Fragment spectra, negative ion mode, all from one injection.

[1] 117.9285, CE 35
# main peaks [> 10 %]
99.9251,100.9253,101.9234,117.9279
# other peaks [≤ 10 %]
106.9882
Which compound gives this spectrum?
Likely inorganic or metal-containing ion. This scan alone may not settle the call. Estimated probability 0.78. Retention time: 545 s.

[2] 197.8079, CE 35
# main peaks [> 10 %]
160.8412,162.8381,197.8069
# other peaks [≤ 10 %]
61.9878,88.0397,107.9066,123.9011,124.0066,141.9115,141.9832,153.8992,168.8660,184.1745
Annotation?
Likely inorganic or metal-containing ion. This scan alone may not settle the call. Estimated probability 0.71. Retention time: 548 s.

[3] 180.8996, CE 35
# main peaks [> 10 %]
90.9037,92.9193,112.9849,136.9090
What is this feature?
Likely inorganic or metal-containing ion. Estimated probability 0.80. Retention time: 546 s.

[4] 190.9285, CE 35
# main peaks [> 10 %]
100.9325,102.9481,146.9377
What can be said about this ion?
Likely inorganic or metal-containing ion. Estimated probability 0.80. Retention time: 545 s.

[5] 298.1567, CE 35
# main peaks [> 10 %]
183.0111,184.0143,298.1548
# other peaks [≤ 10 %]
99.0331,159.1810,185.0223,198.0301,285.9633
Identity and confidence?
C16H25O3S-; most likely C16H26O3S as [M-H]-. No structure assigned. The selected precursor is its M+1 isotope peak. Estimated probability 0.93. Retention time: 547 s.

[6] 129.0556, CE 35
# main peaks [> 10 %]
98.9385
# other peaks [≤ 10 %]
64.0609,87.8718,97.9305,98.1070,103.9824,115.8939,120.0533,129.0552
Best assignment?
Ion formula probably C6H9O3-. This scan alone may not settle the call. Much of the strong signal is not assigned to this ion. The spectrum may be mixed. Retention time: 543 s.

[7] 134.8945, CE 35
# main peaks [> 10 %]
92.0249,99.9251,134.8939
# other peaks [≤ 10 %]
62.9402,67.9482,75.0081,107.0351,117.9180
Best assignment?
Likely inorganic or metal-containing ion. This scan alone may not settle the call. Estimated probability 0.78. The spectrum may be mixed. Retention time: 547 s.

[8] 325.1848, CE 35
# main peaks [> 10 %]
183.0111 [C8H7O3S-],325.1826 [C18H29O3S- precursor]
# other peaks [≤ 10 %]
52.0255,96.9597,100.9328,100.9528,109.9106,144.9425,167.1074,170.0032,184.0190 [C8H8O3S-•],188.9317,197.0265,198.0346,219.1749,267.0723,281.1743,316.0245
Annotation?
[M-H]- of C18H30O3S; a weak lead is 4-dodecan-6-ylbenzenesulfonic acid, CCCCCCC(CCCCC)c1ccc(S(=O)(=O)O)cc1 or something close to it. This scan alone may not settle the call. Estimated probability 0.51. Retention time: 548 s.
Possible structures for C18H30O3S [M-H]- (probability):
- 4-dodecan-3-ylbenzenesulfonic acid, CCCCCCCCCC(CC)c1ccc(S(=O)(=O)O)cc1, p=0.30
- 4-dodecan-2-ylbenzenesulfonic acid, CCCCCCCCCCC(C)c1ccc(S(=O)(=O)O)cc1, p=0.08
- 4-dodecan-6-ylbenzenesulfonic acid, CCCCCCC(CCCCC)c1ccc(S(=O)(=O)O)cc1, p=0.03
- 4-(4,6,8-trimethylnonan-3-yl)benzenesulfonic acid, CCC(c1ccc(S(=O)(=O)O)cc1)C(C)CC(C)CC(C)C, p=0.03
- something else, p=0.56

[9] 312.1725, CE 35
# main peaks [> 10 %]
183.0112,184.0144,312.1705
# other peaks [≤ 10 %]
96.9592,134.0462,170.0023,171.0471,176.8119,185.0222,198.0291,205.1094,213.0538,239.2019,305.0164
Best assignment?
The ion is C17H27O3S-. The selected precursor is its M+1 isotope peak. Retention time: 547 s.

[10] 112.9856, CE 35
# main peaks [> 10 %]
68.9952 [CF3-],84.9901 [CF3O-],99.0056,110.0840,112.9847 [C2F3O2- precursor]
# other peaks [≤ 10 %]
60.8904,83.8798,97.8934
Annotation?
Ion formula probably C2F3O2-. Class: Carboxylic acids and derivatives. This scan alone may not settle the call. Estimated probability 0.90. Retention time: 546 s.

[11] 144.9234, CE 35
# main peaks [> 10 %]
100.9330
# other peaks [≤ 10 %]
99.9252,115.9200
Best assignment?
Likely inorganic or metal-containing ion. Estimated probability 0.80. Retention time: 546 s.

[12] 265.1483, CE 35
# main peaks [> 10 %]
78.9585,96.9595 [HO4S-],112.9850,265.1465 [C12H25O4S- precursor]
# other peaks [≤ 10 %]
92.9193,106.9259,136.9087,152.8942
Which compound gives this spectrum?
C12H25O4S-; most likely C12H26O4S as [M-H]-. No structure assigned. Class: Organic sulfuric acids and derivatives. This scan alone may not settle the call. Estimated probability 0.83. Retention time: 543 s.
Possible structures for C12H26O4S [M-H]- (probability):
- Dodecyl sulfate, CCCCCCCCCCCCOS(=O)(=O)O, p=0.29
- dodecan-5-yl hydrogen sulfate, CCCCCCCC(CCCC)OS(=O)(=O)O, p=0.06
- 7-methylundecyl hydrogen sulfate, CCCCC(C)CCCCCCOS(=O)(=O)O, p=0.04
- dodecan-4-yl hydrogen sulfate, CCCCCCCCC(CCC)OS(=O)(=O)O, p=0.04
- 5-methylundecyl hydrogen sulfate, CCCCCCC(C)CCCCOS(=O)(=O)O, p=0.04
- something else, p=0.53

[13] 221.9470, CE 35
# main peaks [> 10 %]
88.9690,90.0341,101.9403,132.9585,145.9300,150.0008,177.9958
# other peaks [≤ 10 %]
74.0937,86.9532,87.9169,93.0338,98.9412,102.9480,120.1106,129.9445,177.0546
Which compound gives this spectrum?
Likely inorganic or metal-containing ion. Estimated probability 0.80. Retention time: 547 s.

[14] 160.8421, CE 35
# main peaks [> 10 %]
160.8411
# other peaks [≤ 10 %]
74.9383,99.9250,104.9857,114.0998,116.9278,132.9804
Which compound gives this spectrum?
Likely inorganic or metal-containing ion. Estimated probability 0.80. Retention time: 547 s.

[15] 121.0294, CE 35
# main peaks [> 10 %]
92.0261 [C6H4O-•],121.0287 [C7H5O2- precursor]
# other peaks [≤ 10 %]
69.9217,93.0339 [C6H5O-]
Best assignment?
C7H5O2-; most likely C7H6O2 as [M-H]-. No structure assigned. Estimated probability 0.80. Retention time: 543 s.
Possible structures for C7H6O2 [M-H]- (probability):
- 4-hydroxybenzaldehyde, O=Cc1ccc(O)cc1, p=0.34
- 2-Hydroxybenzaldehyde, O=Cc1ccccc1O, p=0.16
- 3-Hydroxybenzaldehyde, O=Cc1cccc(O)c1, p=0.13
- something else, p=0.37

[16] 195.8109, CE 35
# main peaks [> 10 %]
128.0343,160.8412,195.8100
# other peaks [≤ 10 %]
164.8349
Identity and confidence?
Likely inorganic or metal-containing ion. This scan alone may not settle the call. Estimated probability 0.78. Retention time: 543 s.

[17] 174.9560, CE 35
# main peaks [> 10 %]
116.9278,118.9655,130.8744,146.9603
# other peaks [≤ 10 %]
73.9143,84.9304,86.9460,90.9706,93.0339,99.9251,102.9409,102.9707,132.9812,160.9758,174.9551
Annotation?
Probably not a sample metabolite as such: calcium adduct ion, CaC3H3O6-. Estimated probability 0.89. Retention time: 548 s.

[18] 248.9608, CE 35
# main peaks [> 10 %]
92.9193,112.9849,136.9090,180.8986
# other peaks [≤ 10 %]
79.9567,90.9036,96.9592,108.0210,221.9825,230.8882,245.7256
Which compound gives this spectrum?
Likely inorganic or metal-containing ion. This scan alone may not settle the call. Estimated probability 0.78. Retention time: 543 s.

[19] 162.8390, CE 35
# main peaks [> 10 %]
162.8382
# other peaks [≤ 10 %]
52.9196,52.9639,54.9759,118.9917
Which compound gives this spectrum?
Likely inorganic or metal-containing ion. Estimated probability 0.65. Retention time: 548 s.

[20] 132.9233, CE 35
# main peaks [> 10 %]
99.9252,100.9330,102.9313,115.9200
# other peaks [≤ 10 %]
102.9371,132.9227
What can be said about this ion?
Likely inorganic or metal-containing ion. Estimated probability 0.80. Retention time: 545 s.

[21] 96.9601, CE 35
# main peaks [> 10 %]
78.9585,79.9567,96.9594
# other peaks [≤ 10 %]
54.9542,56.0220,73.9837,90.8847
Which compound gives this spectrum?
Likely inorganic or metal-containing ion. Estimated probability 0.65. Retention time: 543 s.

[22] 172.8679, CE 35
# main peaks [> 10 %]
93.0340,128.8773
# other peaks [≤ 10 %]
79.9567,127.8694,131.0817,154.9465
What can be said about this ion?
Likely inorganic or metal-containing ion. Estimated probability 0.80. Retention time: 545 s.

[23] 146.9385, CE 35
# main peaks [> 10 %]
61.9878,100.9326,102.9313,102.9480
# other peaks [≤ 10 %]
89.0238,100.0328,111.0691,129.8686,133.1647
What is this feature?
Neutral losses: CO2 to 102.9480, CH2O2 to 100.9326. Retention time: 546 s.

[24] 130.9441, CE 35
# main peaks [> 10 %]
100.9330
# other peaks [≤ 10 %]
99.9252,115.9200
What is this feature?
Likely inorganic or metal-containing ion. Estimated probability 0.80. Retention time: 544 s.

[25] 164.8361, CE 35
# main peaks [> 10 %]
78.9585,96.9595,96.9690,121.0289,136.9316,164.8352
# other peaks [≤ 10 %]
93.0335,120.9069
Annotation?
Likely inorganic or metal-containing ion. Estimated probability 0.80. Retention time: 546 s.

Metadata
Sample origin: Homo sapiens
Acquired on: Thermo Fusion Tribrid Orbitrap
Study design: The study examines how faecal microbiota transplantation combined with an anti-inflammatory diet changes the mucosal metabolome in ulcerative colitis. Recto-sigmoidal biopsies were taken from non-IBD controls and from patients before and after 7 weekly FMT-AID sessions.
Run details: clinical group: ulcerative colitis; treatment: before FMT-AID; material: colon biopsy; factor: Pre-FMT; sample source: Biopsy
Data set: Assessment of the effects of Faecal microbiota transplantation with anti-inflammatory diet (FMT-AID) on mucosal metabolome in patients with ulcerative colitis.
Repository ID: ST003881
